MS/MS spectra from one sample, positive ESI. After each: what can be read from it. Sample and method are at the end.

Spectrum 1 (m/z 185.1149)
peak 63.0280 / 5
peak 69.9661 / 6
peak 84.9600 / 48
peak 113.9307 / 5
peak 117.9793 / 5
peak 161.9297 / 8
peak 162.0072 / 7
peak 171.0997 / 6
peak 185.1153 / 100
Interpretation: Reads as inorganic or metal-containing ion. A better scan would help confirm this. Estimated probability 0.78. Observed at 167 s.

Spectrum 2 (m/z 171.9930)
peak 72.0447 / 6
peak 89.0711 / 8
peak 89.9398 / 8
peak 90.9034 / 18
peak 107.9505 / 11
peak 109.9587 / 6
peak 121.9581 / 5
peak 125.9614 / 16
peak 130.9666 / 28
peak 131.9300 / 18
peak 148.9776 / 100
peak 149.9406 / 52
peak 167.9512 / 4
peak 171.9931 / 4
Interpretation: Reads as inorganic or metal-containing ion. Estimated probability 0.80. Observed at 173 s.

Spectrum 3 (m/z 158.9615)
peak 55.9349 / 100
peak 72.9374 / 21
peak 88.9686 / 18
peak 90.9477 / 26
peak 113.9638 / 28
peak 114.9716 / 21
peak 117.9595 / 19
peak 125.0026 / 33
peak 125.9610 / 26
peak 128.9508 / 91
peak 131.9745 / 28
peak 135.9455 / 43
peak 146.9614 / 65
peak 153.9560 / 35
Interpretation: Reads as inorganic or metal-containing ion. Estimated probability 0.80. Observed at 184 s.

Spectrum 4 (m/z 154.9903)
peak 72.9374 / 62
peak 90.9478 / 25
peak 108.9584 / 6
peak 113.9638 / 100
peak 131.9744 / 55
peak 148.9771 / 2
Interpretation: Reads as inorganic or metal-containing ion. Estimated probability 0.80. Observed at 193 s.

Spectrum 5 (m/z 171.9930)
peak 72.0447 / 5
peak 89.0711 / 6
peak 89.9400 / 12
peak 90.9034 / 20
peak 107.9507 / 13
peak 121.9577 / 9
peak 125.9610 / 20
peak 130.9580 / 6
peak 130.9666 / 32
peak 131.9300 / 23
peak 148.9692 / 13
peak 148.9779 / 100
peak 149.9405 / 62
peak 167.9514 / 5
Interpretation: Reads as inorganic or metal-containing ion. Estimated probability 0.80. Observed at 212 s.

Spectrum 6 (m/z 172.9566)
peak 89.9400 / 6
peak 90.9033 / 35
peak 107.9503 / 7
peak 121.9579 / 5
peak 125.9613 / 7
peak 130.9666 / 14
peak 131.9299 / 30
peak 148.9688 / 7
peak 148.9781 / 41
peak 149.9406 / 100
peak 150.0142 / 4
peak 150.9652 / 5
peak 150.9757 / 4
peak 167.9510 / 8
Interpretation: Reads as inorganic or metal-containing ion. Estimated probability 0.80. Observed at 225 s.

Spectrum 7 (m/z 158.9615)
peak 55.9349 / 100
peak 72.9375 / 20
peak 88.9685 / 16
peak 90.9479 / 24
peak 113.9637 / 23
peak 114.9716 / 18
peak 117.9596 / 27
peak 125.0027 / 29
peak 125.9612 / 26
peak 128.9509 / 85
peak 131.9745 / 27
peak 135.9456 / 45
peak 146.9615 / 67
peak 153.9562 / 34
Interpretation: Reads as inorganic or metal-containing ion. Estimated probability 0.80. Observed at 244 s.

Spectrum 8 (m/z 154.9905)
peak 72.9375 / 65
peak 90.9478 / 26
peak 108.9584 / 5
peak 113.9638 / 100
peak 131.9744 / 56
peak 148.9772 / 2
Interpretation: Reads as inorganic or metal-containing ion. Estimated probability 0.80. Observed at 253 s.

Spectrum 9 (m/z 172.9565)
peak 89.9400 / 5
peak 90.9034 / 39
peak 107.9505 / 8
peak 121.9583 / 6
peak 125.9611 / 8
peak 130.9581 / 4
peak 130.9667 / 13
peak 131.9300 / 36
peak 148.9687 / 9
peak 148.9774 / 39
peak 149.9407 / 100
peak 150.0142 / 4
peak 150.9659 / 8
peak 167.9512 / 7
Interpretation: Reads as inorganic or metal-containing ion. Estimated probability 0.80. Observed at 256 s.

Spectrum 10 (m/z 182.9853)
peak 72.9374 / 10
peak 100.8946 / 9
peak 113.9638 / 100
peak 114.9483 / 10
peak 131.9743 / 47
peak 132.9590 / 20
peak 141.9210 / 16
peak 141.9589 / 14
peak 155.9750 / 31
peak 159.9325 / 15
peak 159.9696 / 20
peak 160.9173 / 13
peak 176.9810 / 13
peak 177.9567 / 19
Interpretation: Reads as inorganic or metal-containing ion. Estimated probability 0.80. Observed at 256 s.

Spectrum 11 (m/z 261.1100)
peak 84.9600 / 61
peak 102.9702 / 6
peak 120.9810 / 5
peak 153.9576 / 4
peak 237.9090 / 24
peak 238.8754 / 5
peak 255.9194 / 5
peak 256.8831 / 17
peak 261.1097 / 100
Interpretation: Reads as inorganic or metal-containing ion. Estimated probability 0.80. Observed at 261 s.

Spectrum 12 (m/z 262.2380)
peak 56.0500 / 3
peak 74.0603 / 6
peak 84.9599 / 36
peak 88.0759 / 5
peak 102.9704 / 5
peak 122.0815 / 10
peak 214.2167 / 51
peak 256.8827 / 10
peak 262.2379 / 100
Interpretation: Unassigned. Observed at 261 s.

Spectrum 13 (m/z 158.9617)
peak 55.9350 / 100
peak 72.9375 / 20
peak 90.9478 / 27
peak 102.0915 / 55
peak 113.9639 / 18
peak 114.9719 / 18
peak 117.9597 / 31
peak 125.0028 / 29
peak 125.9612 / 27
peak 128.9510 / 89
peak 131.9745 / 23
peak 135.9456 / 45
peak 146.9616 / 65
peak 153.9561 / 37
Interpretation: Reads as inorganic or metal-containing ion. Estimated probability 0.80. Observed at 274 s.

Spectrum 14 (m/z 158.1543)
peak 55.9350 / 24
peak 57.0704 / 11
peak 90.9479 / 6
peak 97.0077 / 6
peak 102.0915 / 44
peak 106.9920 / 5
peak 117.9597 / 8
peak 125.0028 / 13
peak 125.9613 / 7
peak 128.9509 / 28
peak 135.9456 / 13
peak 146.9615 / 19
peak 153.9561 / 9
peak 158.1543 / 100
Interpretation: Ion C9H20NO+, likely [M+H]+ of C9H19NO; structure open. Observed at 275 s.

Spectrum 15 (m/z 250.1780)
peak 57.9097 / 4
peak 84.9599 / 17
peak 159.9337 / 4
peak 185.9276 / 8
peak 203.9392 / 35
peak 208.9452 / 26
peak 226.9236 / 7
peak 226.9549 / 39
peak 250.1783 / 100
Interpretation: Reads as inorganic or metal-containing ion. Estimated probability 0.80. Observed at 277 s.

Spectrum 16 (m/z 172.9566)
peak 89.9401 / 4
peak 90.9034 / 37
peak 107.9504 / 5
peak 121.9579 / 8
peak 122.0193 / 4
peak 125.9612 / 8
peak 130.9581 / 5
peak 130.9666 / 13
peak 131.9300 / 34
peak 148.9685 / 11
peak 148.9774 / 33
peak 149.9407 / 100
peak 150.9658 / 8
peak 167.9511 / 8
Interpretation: Reads as inorganic or metal-containing ion. Estimated probability 0.80. Observed at 286 s.

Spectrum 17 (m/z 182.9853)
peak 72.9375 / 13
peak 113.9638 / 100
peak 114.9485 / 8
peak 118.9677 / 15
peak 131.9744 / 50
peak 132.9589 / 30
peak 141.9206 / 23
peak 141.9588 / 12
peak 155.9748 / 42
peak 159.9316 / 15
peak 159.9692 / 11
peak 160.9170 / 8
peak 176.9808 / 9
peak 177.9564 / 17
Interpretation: Reads as inorganic or metal-containing ion. Estimated probability 0.80. Observed at 287 s.

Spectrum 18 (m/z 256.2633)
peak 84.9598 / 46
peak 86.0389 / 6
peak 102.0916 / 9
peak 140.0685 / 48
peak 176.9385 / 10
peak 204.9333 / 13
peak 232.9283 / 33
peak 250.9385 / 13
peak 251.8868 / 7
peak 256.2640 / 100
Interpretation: Composition C16H34NO+; not identified further. Much of the strong signal is not assigned to this ion. Observed at 298 s.

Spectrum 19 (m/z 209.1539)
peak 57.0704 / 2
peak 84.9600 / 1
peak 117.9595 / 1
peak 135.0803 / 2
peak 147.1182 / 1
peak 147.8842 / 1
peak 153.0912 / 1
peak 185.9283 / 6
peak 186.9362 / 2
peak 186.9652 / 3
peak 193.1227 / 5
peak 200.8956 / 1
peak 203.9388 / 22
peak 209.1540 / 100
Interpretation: Reads as inorganic or metal-containing ion. Estimated probability 0.80. Observed at 305 s.

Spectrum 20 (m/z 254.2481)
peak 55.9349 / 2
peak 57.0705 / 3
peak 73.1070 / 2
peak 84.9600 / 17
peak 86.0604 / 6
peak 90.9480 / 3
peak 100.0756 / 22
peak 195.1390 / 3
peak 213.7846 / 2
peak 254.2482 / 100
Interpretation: Ion formula probably C16H32NO+. A better scan would help confirm this. Estimated probability 0.69. Observed at 306 s.
Peaks: m/z 57.0705 C4H9+ loss of C12H23NO; m/z 86.0604 C4H8NO+ loss of C12H24; m/z 100.0756 C5H10NO+ loss of C11H22; m/z 254.2482 C16H32NO+ (precursor)

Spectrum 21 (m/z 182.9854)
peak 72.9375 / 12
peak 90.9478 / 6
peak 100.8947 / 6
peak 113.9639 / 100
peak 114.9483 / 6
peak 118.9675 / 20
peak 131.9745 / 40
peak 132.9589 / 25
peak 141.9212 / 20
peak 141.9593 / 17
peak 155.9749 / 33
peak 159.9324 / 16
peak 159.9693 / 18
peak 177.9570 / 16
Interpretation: Reads as inorganic or metal-containing ion. Estimated probability 0.80. Observed at 317 s.

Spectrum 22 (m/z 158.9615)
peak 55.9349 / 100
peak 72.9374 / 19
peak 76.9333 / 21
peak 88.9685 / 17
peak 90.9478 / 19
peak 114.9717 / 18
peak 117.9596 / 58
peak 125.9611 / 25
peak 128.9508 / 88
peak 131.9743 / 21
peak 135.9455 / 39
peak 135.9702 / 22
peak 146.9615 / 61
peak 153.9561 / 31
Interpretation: Reads as inorganic or metal-containing ion. Estimated probability 0.80. Observed at 335 s.

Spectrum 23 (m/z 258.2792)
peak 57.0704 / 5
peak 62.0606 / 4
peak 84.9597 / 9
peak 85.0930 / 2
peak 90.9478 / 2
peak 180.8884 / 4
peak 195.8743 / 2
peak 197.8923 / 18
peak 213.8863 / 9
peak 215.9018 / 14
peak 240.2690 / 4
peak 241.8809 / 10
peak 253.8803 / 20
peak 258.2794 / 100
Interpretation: Precursor loses H2O to 240.2690. Observed at 341 s.

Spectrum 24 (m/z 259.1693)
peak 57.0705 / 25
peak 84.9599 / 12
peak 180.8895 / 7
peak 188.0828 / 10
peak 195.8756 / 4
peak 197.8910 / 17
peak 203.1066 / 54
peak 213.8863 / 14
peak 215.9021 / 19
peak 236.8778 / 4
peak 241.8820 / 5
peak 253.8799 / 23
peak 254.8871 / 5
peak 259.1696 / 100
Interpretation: Precursor loses C4H8 to 203.1066. Observed at 360 s.

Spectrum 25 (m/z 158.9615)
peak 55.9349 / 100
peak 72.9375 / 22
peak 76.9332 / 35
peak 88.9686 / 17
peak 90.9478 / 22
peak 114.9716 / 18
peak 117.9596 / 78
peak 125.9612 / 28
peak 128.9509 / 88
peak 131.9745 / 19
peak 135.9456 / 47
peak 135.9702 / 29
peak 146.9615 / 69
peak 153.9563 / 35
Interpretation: Reads as inorganic or metal-containing ion. Estimated probability 0.80. Observed at 365 s.

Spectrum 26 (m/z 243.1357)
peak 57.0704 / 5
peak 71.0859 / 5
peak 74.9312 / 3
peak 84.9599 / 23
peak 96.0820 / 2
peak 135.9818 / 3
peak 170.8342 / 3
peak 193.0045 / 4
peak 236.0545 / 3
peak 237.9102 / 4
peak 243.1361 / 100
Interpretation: No confident match or formula. Observed at 368 s.

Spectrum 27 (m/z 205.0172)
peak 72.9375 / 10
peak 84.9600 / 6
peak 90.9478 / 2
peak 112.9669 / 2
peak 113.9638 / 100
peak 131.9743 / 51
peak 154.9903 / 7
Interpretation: Reads as inorganic or metal-containing ion. Estimated probability 0.80. Observed at 376 s.

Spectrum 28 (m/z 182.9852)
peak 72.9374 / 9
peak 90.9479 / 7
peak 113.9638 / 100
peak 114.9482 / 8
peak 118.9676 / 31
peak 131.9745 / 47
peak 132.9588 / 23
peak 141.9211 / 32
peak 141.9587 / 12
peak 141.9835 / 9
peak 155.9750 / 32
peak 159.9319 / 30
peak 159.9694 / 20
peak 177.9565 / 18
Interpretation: Reads as inorganic or metal-containing ion. Estimated probability 0.80. Observed at 377 s.

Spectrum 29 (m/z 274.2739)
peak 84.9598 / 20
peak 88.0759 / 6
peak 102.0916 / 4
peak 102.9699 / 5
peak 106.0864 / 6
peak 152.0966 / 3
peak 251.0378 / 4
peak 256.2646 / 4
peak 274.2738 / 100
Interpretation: Composition C16H36NO2+; not identified further. Observed at 380 s.

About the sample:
Acquired on: Q Exactive
Sample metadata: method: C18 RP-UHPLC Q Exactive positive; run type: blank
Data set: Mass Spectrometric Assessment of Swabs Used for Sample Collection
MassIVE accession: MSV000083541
